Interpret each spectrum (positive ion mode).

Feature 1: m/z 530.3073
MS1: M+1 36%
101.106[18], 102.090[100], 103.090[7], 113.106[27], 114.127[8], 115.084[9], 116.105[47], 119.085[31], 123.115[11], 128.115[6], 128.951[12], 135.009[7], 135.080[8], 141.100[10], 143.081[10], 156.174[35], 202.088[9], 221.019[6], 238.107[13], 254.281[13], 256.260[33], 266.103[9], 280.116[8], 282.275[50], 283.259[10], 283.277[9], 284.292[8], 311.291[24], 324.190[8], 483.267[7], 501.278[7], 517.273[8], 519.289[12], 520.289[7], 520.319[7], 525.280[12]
Low-mass fragments fit 156.174 C10H22N+, 135.080 C9H11O+, 123.115 C9H15+, 119.085 C9H11+, 114.127 C7H16N+, 113.106 C6H13N2+, 101.106 C5H13N2+. No confident formula. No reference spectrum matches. tR 73 s. CE 40.

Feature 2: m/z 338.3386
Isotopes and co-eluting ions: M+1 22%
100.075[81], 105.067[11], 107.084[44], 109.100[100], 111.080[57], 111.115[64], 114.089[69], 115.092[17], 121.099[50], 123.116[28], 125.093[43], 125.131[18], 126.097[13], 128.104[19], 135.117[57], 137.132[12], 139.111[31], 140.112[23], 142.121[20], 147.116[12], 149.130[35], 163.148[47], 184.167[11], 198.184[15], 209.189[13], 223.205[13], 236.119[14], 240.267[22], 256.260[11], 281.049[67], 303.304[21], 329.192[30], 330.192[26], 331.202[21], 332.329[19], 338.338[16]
Tentatively the lipid FA 22:1 amide (C22H43NO, [M+H]+). Estimated probability 0.50. tR 62 s. CE 24.6.
Peak formulas, by exact mass: 100.075: C5H10NO+; 107.084: C8H11+; 109.100: C8H13+; 111.080: C7H11O+; 114.089: C6H12NO+; 123.116: C9H15+; 125.131: C9H17+; 135.117: C10H15+; 137.132: C10H17+; 139.111: C9H15O+; 142.121: C8H16NO+; 147.116: C11H15+; 149.130: C11H17+; 163.148: C12H19+; 198.184: C12H24NO+; 209.189: C14H25O+; 223.205: C15H27O+; 240.267: C16H34N+; 338.338: precursor

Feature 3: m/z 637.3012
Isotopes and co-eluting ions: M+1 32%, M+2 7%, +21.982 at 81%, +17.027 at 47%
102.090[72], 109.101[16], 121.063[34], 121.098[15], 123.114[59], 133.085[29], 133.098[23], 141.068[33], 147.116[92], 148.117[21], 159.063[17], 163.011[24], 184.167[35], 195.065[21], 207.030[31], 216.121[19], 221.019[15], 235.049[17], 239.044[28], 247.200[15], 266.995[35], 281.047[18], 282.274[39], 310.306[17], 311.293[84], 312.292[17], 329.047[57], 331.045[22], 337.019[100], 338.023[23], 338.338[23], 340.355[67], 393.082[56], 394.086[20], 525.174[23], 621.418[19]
Ion formula probably C33H51O8P2+. A better scan would help confirm this. tR 62 s. CE 49.

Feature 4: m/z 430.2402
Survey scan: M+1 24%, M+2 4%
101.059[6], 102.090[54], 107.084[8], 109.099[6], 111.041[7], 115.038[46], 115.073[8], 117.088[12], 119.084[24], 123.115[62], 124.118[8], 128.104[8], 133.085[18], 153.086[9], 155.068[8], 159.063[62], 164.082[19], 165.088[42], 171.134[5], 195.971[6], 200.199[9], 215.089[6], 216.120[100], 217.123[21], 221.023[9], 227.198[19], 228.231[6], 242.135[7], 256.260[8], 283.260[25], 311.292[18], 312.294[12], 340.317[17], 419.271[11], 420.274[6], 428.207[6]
Ion formula probably C21H36NO8+. tR 62 s. CE 32.

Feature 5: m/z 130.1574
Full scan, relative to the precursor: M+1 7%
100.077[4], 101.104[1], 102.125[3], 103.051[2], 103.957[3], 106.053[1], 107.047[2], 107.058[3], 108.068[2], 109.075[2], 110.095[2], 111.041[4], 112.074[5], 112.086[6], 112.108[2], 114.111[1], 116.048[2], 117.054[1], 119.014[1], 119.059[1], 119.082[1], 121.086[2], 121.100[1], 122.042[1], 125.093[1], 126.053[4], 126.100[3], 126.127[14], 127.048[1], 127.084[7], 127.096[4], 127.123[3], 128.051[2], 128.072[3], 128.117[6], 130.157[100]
Precursor loses C2H4 to 102.125. No confident formula. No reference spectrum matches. tR 52 s. CE 8.

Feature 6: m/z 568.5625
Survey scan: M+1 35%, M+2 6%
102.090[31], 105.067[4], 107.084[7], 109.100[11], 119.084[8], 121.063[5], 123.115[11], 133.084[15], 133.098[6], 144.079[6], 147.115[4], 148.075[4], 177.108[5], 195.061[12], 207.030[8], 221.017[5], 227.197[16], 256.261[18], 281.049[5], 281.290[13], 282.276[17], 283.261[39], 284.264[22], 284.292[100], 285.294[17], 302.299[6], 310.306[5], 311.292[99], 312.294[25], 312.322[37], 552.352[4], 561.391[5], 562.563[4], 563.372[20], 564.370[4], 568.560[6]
Ion formula probably C36H74NO3+. Likely class: Fatty Acyls. Estimated probability 0.86. tR 62 s. CE 43.
Peak formulas, by exact mass: 102.090: C5H12NO+; 107.084: C8H11+; 109.100: C8H13+; 119.084: C9H11+; 121.063: C8H9O+; 147.115: C11H15+; 256.261: C16H34NO+; 282.276: C18H36NO+; 283.261: C18H35O2+; 284.292: C18H38NO+; 310.306: C20H40NO+; 311.292: C20H39O2+; 312.322: C20H42NO+; 568.560: precursor

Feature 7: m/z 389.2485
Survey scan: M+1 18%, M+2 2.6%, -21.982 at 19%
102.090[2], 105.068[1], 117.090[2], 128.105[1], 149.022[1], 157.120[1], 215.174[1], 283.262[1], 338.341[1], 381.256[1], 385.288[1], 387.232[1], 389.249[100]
No confident formula. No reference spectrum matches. tR 64 s. CE 29.

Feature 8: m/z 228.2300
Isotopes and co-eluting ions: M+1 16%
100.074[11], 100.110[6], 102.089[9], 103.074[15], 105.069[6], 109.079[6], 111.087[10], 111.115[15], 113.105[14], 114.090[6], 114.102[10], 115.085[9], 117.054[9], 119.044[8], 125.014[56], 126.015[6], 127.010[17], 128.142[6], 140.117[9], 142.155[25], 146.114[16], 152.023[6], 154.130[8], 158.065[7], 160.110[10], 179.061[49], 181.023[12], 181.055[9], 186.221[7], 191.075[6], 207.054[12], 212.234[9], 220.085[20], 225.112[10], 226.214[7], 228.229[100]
Ion formula probably C14H30NO+. This ion alone may not settle the call. Some main peaks are unassigned, so the spectrum may be mixed. tR 70 s. CE 16.

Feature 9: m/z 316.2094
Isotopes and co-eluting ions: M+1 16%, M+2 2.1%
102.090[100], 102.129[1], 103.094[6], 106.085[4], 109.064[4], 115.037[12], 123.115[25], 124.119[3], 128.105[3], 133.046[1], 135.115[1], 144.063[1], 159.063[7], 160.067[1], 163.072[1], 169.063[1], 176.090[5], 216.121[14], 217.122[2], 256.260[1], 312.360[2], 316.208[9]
Likely formula C16H29NO5 ([M+H]+, ion C16H30NO5+). Estimated probability 0.88. tR 64 s. CE 23.
Peak formulas, by exact mass: 102.090: C5H12NO+; 106.085: C4H12NO2+; 109.064: C7H9O+; 115.037: C5H7O3+; 123.115: C9H15+; 159.063: C7H11O4+; 176.090: C7H14NO4+; 216.121: C10H18NO4+; 316.208: precursor
Structure candidates for C16H29NO5 [M+H]+, most likely first: COC(=O)CCC(=O)OCCN1C(C)(C)CC(O)CC1(C)C: 6%; CC1(C)CC(OC(=O)CCCC(=O)O)CC(C)(C)N1CCO (in silico): 3%; COC(=O)CCC(=O)OC1CC(C)(C)N(CCO)C(C)(C)C1 (in silico): 3%; something else: 88%

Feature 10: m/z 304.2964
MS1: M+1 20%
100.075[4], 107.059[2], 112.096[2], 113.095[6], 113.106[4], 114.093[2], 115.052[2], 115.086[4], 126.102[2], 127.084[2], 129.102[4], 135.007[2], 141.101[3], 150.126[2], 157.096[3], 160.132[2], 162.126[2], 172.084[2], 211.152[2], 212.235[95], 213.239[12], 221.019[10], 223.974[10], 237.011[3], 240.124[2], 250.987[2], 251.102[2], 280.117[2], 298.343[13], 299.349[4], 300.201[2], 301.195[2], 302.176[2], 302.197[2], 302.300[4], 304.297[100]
[M]+ of C21H38N; a weak lead is Benzododecinium, CCCCCCCCCCCC[N+](C)(C)Cc1ccccc1 or something close to it. Estimated probability 0.56. tR 55 s. CE 22.
Peak formulas, by exact mass: 212.235: C14H30N+; 304.297: precursor
Structure candidates for C21H38N [M]+, most likely first: Benzododecinium, CCCCCCCCCCCC[N+](C)(C)Cc1ccccc1: 35%; something else: 65%

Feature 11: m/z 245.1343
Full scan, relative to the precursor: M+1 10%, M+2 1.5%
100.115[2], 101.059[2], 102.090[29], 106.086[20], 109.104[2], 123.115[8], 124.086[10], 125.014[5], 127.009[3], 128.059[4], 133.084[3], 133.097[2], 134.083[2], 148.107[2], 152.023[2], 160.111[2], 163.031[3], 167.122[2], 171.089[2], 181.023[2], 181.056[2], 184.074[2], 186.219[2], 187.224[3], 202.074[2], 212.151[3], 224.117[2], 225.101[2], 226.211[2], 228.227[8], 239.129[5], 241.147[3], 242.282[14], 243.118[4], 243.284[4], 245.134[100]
Ion formula probably C8H17N6O3+. This ion alone may not settle the call. Estimated probability 0.66. tR 69 s. CE 17.
Peak formulas, by exact mass: 102.090: C5H12NO+; 106.086: C4H12NO2+; 124.086: C6H10N3+; 148.107: C5H14N3O2+; 245.134: precursor

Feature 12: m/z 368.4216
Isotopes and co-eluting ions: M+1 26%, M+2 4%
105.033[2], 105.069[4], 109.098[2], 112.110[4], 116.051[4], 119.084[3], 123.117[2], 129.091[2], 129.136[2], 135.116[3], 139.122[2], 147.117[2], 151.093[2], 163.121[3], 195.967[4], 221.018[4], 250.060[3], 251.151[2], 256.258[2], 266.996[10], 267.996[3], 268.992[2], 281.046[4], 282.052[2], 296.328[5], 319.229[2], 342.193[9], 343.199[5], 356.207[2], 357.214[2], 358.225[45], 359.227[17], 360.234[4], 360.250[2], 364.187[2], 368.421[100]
Composition C25H54N+; not identified further. A better scan would help confirm this. tR 59 s. CE 27.

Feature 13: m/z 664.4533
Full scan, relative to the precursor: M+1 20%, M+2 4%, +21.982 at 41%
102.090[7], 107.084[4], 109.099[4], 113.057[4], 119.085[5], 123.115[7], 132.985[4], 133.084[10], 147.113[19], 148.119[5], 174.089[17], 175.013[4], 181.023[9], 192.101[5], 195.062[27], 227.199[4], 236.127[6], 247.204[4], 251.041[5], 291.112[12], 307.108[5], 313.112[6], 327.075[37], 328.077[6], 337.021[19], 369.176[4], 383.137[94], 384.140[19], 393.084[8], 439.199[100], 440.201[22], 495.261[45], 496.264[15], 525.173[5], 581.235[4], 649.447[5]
Likely Tris(2,4-di-tert-butylphenyl)phosphate, CC(C)(C)c1ccc(OP(=O)(Oc2ccc(C(C)(C)C)cc2C(C)(C)C)Oc2ccc(C(C)(C)C)cc2C(C)(C)C)c(C(C)(C)C)c1 (C42H63O4P, [M+H]+). What was isolated is the M+1 isotope of that ion. Estimated probability 0.77. tR 62 s. CE 51.

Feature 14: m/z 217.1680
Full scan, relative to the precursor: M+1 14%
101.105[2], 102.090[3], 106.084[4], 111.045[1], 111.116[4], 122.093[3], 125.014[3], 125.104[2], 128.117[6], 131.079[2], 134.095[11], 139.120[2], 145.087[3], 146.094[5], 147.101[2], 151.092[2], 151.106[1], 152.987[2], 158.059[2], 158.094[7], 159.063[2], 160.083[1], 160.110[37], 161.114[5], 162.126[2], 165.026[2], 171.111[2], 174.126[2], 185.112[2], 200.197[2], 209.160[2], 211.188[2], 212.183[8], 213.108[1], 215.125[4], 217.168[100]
Ion formula probably C14H21N2+. Estimated probability 0.66. tR 70 s. CE 15.
Peak formulas, by exact mass: 111.116: C8H15+; 134.095: C9H12N+; 158.094: C11H12N+; 160.110: C11H14N+; 162.126: C11H16N+; 174.126: C12H16N+; 217.168: precursor
Structure candidates for C14H20N2 [M+H]+, most likely first: Cc1ccc2c(c1C)N1C(C)CNCC1C2: 4%; Cc1ccc2c(c1)N(C)CC1CNCCC21: 4%; Cc1ccc2c(c1)C1CCNCC1CN2C: 3%; something else: 89%

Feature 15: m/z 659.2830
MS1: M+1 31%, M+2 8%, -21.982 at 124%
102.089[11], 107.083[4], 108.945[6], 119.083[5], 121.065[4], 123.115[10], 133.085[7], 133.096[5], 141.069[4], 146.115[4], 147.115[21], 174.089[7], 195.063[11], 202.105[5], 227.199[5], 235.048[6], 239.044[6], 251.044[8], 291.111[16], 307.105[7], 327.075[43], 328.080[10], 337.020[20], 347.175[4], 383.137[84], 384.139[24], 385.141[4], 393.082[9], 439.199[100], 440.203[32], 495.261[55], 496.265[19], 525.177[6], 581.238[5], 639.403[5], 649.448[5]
Ion formula probably C33H50NaO8P2+. This ion alone may not settle the call. Estimated probability 0.69. tR 62 s. CE 50.
Peak formulas, by exact mass: 123.115: C9H15+; 141.069: C11H9+; 147.115: C11H15+; 195.063: C10H11O4+; 227.199: C14H27O2+; 525.177: C25H35O8P2+

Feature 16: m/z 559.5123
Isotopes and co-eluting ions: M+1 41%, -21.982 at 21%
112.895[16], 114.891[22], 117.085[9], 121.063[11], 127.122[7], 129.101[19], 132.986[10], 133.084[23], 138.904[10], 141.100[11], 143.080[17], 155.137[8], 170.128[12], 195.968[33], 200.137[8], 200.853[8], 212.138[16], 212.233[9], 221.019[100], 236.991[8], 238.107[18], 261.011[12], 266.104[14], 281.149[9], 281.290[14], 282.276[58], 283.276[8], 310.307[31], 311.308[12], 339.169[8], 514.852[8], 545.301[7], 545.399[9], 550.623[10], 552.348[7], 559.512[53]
Composition C34H68N2NaO2+; not identified further. This ion alone may not settle the call. tR 52 s. CE 42.3.

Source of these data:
Sample origin: Homo sapiens
Mass spectrometer: Agilent 6550 QTOF
Method: HILIC positive mode
Material: follicular fluid
Clinical group: unexplained infertility
Sample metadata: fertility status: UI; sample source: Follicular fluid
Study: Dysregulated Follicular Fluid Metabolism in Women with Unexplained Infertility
